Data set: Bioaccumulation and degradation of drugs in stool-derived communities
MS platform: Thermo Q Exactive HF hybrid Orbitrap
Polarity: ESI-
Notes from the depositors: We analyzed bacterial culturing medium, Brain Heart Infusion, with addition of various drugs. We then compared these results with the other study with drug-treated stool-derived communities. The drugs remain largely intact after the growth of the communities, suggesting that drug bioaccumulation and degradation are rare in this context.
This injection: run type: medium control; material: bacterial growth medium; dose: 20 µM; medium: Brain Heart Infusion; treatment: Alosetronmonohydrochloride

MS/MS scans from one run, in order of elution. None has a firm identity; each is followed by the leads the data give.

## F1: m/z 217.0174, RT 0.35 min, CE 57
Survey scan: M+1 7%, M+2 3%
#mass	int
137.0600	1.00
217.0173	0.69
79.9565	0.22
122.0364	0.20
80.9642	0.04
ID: C8H9O5S-; most likely C8H10O5S as [M-H]-. No structure assigned. Class: Organic sulfuric acids and derivatives. Confidence 0.87.
Fragment ions: 217.0173 = C8H9O5S- precursor; 137.0600 = C8H9O2-
Possible structures for C8H10O5S [M-H]- (probability): 39% 2-methoxy-4-methylphenol sulfate, COc1cc(C)ccc1OS(=O)(=O)O; 61% not listed

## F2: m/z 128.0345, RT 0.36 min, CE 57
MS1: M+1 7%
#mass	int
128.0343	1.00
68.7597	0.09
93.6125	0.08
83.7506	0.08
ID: The ion is C5H6NO3-. A better scan would help confirm this.

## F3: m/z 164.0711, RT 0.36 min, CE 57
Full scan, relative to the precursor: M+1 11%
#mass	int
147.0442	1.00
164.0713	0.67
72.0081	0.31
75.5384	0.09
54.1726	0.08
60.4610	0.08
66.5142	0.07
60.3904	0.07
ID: Best structure, with high confidence: Phenylalanine, NC(Cc1ccccc1)C(=O)O (C9H11NO2, [M-H]-). Class: Carboxylic acids and derivatives. Confidence 0.97.
Fragment ions: 164.0713 = C9H10NO2- precursor; 147.0442 = C9H7O2-; 72.0081 = C2H2NO2-
Possible structures for C9H11NO2 [M-H]- (probability): 97% Phenylalanine, NC(Cc1ccccc1)C(=O)O; 3% not listed

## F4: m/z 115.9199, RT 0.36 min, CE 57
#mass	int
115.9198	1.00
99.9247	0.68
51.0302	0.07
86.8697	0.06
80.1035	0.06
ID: Reads as inorganic or metal-containing ion. Confidence 0.65. The spectrum may be mixed.

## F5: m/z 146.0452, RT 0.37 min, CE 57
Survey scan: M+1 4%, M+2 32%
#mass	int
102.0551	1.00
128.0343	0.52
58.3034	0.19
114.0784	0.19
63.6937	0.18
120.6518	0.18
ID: C5H8NO4-; most likely C5H9NO4 as [M-H]-. No structure assigned. Confidence 0.92.
Fragment ions: 128.0343 = C5H6NO3-; 102.0551 = C4H8NO2-
Possible structures for C5H9NO4 [M-H]- (probability): 41% glutamic acid, NC(CCC(=O)O)C(=O)O; 8% threo-beta-Methylaspartic acid, CC(C(=O)O)C(N)C(=O)O; 51% not listed

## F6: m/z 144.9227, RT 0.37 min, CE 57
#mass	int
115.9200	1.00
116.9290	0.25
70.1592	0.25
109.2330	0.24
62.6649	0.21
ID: Reads as inorganic or metal-containing ion. A better scan would help confirm this. Confidence 0.78. The spectrum may be mixed.

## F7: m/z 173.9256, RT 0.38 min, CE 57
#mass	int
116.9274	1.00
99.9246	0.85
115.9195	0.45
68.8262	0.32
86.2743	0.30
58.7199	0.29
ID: Reads as metal adduct ion. Confidence 0.86.

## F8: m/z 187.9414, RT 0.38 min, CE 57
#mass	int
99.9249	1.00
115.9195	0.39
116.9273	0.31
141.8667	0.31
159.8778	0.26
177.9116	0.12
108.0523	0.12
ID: Reads as inorganic or metal-containing ion. Confidence 0.80.

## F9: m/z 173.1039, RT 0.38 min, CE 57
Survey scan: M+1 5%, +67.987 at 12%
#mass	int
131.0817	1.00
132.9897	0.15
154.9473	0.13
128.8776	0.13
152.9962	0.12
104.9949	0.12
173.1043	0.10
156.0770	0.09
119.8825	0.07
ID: [M-H]- of C6H14N4O2; best candidate, uncertain: Arginine, NC(N)=NCCCC(N)C(=O)O. Class: Carboxylic acids and derivatives. A better scan would help confirm this. Confidence 0.60.
Fragment ions: 173.1043 = C6H13N4O2- precursor; 156.0770 = C6H10N3O2-; 131.0817 = C5H11N2O2-
Possible structures for C6H14N4O2 [M-H]- (probability): 60% Arginine, NC(N)=NCCCC(N)C(=O)O; 40% not listed

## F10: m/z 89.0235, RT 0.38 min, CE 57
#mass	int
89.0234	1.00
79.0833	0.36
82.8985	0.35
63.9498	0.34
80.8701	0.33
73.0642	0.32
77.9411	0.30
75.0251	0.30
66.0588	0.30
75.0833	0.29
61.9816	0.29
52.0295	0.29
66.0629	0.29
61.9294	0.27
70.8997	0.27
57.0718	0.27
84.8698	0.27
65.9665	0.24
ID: Best ion formula, uncertain: C3H5O3-. A better scan would help confirm this. Some main peaks are unassigned, so the spectrum may be mixed.

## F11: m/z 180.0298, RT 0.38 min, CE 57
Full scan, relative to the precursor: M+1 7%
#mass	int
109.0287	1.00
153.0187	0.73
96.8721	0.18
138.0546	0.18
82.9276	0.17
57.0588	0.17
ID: C8H6NO4-; most likely C8H7NO4 as [M-H]-. No structure assigned. Confidence 0.84.
Fragment ions: 153.0187 = C7H5O4-; 109.0287 = C6H5O2-

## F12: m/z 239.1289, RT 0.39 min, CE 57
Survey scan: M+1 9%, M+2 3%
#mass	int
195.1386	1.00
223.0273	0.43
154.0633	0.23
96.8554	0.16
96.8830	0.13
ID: C13H19O4-; most likely C13H20O4 as [M-H]-. No structure assigned. A better scan would help confirm this. Confidence 0.92.
Fragment ions: 195.1386 = C12H19O2-
Possible structures for C13H20O4 [M-H]- (probability): 18% CC(C)CC(=O)C1=C(O)C(CC(C)C)OC1=O; 82% not listed

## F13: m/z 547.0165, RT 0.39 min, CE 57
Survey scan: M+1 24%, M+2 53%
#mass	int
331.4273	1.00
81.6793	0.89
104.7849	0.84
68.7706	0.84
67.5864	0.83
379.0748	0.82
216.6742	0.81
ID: Best ion formula, uncertain: C20H19O14S2-. Another ion of the same compound would help confirm this. Some main peaks are unassigned, so the spectrum may be mixed.

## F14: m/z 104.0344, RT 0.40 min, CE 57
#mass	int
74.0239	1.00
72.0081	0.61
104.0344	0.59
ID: [M-H]- of C3H7NO3; best candidate, uncertain: SERINE, NC(CO)C(=O)O. A better scan would help confirm this. Confidence 0.69.
Fragment ions: 104.0344 = C3H6NO3- precursor; 74.0239 = C2H4NO2-; 72.0081 = C2H2NO2-
Possible structures for C3H7NO3 [M-H]- (probability): 69% SERINE, NC(CO)C(=O)O; 8% 2,3-dihydroxypropanamide, NC(=O)C(O)CO; 23% not listed

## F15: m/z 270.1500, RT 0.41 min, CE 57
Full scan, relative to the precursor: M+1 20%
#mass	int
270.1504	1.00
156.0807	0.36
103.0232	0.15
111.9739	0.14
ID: Best ion formula, uncertain: C17H20NO2-. Confidence 0.62.
Fragment ions: 270.1504 = C17H20NO2- precursor; 156.0807 = C11H10N-

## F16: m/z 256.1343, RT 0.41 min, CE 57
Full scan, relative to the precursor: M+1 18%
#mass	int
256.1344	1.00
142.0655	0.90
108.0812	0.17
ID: Best ion formula, uncertain: C16H18NO2-. Confidence 0.78.
Fragment ions: 256.1344 = C16H18NO2- precursor; 142.0655 = C10H8N-; 108.0812 = C7H10N-

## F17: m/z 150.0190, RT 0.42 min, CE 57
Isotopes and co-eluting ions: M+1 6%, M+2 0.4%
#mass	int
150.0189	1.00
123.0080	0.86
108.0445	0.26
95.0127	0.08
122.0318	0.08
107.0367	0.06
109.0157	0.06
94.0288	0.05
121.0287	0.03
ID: Best ion formula, uncertain: C7H4NO3-. Confidence 0.52.
Fragment ions: 150.0189 = C7H4NO3- precursor; 95.0127 = C5H3O2-; 94.0288 = C5H4NO-
Possible structures for C7H5NO3 [M-H]- (probability): 7% N-(3,6-dioxocyclohexa-1,4-dien-1-yl)formamide, O=CNC1=CC(=O)C=CC1=O; 6% 1,3-benzoxazole-4,7-diol, Oc1ccc(O)c2ocnc12; 5% O=CNC1=CC(=O)C(=O)C=C1 (in silico); 3% 1,3-benzoxazole-6,7-diol, Oc1ccc2ncoc2c1O; 79% not listed

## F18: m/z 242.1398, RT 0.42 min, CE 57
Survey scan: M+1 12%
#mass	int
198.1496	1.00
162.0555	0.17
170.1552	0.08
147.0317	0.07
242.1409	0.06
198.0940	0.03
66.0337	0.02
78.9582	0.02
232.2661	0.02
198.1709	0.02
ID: Best ion formula, uncertain: C12H20NO4-. Confidence 0.56.
Fragment ions: 242.1409 = C12H20NO4- precursor; 198.1496 = C11H20NO2-; 170.1552 = C10H20NO-; 162.0555 = C9H8NO2-

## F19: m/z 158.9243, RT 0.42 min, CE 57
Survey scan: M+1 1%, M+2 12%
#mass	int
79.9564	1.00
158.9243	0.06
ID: [M-H]- of CH4O3S3; best candidate, uncertain: (sulfodisulfanyl)methane, CSSS(=O)(=O)O. A better scan would help confirm this. Confidence 0.69.
Possible structures for CH4O3S3 [M-H]- (probability): 69% (sulfodisulfanyl)methane, CSSS(=O)(=O)O; 31% not listed
